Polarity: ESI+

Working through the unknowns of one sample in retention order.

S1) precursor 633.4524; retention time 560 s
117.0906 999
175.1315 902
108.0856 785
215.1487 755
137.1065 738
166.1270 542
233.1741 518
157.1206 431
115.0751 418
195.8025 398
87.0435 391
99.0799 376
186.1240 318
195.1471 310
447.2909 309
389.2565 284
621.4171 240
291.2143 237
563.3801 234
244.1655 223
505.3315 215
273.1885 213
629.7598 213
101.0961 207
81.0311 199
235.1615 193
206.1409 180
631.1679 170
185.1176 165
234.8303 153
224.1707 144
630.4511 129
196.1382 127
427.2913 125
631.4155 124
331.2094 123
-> Fragments with one fitting formula: 137.1065 C8H13N2+, 115.0751 C6H11O2+, 101.0961 C6H13O+, 87.0435 C4H7O2+.

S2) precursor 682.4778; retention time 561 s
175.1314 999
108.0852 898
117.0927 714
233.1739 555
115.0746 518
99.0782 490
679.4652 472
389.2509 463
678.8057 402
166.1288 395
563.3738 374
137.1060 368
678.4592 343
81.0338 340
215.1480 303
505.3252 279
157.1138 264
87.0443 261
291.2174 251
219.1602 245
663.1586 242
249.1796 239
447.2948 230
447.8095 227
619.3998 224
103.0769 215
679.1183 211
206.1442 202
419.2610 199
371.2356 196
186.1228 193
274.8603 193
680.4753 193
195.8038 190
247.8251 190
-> Fragments with one fitting formula: 87.0443 C4H7O2+, 81.0338 C5H5O+.

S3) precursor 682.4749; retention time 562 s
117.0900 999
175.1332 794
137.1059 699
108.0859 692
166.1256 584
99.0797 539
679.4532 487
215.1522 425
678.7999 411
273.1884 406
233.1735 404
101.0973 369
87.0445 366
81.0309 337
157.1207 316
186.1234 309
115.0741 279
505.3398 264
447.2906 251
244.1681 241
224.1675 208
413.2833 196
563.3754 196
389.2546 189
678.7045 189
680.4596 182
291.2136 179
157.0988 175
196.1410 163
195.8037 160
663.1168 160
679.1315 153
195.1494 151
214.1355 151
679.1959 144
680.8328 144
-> Fragments with one fitting formula: 87.0445 C4H7O2+.

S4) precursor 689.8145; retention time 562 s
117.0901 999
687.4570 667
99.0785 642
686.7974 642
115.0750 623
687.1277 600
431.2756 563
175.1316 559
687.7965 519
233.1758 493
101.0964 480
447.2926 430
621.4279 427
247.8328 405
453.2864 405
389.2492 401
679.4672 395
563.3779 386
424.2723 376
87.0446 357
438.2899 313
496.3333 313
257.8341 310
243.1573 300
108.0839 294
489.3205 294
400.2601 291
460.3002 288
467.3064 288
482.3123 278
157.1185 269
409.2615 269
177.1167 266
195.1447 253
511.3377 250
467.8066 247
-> Fragments with one fitting formula: 115.0750 C6H11O2+, 101.0964 C6H13O+, 87.0446 C4H7O2+.

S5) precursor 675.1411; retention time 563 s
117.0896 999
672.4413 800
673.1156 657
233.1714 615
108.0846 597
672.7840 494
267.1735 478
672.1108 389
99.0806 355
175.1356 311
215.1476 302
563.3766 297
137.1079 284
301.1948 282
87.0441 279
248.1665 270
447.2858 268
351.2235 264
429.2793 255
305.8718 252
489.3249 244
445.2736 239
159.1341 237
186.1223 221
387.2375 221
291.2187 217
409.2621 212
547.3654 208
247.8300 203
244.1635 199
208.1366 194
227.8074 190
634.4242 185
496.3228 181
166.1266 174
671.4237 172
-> Fragments with one fitting formula: 99.0806 C6H11O+, 87.0441 C4H7O2+.

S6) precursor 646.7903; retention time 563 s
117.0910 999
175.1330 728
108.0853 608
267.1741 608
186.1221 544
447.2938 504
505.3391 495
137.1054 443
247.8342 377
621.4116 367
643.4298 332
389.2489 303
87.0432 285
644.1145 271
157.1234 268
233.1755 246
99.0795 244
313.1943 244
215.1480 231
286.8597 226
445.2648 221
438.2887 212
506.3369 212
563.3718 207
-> Fragments with one fitting formula: 117.0910 C6H13O2+, 87.0432 C4H7O2+.

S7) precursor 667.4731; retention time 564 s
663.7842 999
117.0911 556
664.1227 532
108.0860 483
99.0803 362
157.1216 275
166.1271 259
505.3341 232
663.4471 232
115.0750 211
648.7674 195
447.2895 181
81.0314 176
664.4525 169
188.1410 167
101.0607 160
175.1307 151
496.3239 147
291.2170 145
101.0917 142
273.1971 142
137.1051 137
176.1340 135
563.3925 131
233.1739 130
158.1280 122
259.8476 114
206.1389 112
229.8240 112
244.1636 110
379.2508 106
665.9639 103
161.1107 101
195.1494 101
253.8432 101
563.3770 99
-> Fragments with one fitting formula: 158.1280 C7H16N3O+, 117.0911 C6H13O2+, 115.0750 C6H11O2+, 99.0803 C6H11O+.

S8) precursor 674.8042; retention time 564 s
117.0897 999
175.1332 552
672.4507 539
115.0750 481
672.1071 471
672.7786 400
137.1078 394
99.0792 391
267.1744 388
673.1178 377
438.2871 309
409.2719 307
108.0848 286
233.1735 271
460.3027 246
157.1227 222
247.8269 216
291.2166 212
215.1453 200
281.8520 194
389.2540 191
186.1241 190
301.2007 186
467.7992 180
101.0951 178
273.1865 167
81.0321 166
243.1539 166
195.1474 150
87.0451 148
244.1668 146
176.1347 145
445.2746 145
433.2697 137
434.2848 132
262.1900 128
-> Fragments with one fitting formula: 157.1227 C9H17O2+, 137.1078 C8H13N2+, 115.0750 C6H11O2+.

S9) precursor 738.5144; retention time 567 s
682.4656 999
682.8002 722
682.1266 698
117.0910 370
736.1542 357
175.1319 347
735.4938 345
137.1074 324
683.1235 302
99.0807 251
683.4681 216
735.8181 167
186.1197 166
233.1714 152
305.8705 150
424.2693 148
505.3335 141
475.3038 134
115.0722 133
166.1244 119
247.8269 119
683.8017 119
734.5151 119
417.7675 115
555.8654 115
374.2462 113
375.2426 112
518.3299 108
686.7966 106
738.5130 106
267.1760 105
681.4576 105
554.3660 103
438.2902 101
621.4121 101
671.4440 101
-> Fragments with one fitting formula: 137.1074 C8H13N2+, 117.0910 C6H13O2+, 99.0807 C6H11O+.

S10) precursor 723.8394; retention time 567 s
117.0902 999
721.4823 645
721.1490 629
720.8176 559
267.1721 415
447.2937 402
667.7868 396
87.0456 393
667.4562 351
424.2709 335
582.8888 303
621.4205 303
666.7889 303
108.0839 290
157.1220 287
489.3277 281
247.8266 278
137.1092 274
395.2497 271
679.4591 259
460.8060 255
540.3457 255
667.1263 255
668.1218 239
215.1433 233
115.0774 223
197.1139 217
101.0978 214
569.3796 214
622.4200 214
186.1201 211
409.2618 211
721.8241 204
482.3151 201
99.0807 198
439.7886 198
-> Fragments with one fitting formula: 157.1220 C9H17O2+, 99.0807 C6H11O+.

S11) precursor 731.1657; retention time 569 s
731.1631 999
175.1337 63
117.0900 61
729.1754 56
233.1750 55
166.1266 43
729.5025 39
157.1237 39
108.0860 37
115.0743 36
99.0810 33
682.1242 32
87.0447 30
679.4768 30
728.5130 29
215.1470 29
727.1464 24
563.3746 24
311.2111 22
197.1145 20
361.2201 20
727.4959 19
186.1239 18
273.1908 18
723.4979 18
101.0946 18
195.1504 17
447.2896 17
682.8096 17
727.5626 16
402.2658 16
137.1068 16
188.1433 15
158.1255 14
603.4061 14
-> Fragments with one fitting formula: 137.1068 C8H13N2+, 99.0810 C6H11O+.

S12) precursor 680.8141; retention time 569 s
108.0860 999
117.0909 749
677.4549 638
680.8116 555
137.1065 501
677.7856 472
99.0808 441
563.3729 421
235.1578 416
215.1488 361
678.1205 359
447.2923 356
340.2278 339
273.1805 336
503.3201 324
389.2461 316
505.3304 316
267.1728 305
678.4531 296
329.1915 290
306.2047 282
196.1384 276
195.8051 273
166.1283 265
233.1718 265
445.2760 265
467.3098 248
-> Fragments with one fitting formula: 137.1065 C8H13N2+, 117.0909 C6H13O2+, 99.0808 C6H11O+.

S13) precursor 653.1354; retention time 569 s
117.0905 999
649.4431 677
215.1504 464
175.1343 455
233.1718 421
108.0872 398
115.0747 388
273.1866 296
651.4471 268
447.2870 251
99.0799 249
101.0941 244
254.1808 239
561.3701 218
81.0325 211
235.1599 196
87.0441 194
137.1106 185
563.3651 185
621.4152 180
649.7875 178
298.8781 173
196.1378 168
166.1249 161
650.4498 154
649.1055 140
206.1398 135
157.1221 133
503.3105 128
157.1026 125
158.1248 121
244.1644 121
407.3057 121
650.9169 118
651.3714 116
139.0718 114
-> Fragments with one fitting formula: 157.1221 C9H17O2+, 87.0441 C4H7O2+.

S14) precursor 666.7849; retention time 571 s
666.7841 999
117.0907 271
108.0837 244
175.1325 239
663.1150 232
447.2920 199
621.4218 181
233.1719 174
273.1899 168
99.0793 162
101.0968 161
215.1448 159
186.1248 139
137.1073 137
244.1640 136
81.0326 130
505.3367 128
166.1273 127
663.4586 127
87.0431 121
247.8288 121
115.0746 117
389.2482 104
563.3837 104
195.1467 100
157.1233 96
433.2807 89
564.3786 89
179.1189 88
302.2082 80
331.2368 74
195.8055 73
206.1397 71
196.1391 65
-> Fragments with one fitting formula: 137.1073 C8H13N2+, 117.0907 C6H13O2+.

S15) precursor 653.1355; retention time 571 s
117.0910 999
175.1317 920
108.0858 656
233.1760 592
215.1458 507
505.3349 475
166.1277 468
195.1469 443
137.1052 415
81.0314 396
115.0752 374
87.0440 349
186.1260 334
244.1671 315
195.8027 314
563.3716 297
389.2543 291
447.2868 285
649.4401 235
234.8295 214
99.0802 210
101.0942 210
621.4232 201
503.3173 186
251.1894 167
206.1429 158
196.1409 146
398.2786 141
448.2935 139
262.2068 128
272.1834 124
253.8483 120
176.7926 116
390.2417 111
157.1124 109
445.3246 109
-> Fragments with one fitting formula: 117.0910 C6H13O2+, 115.0752 C6H11O2+, 99.0802 C6H11O+, 87.0440 C4H7O2+.

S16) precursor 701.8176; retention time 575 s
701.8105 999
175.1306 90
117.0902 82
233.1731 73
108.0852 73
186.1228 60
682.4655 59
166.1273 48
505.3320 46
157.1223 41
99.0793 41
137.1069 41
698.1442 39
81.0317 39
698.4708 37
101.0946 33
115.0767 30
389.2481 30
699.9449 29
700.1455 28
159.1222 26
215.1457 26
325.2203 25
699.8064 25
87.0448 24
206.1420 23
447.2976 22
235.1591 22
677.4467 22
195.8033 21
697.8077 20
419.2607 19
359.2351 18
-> Fragments with one fitting formula: 157.1223 C9H17O2+, 137.1069 C8H13N2+.
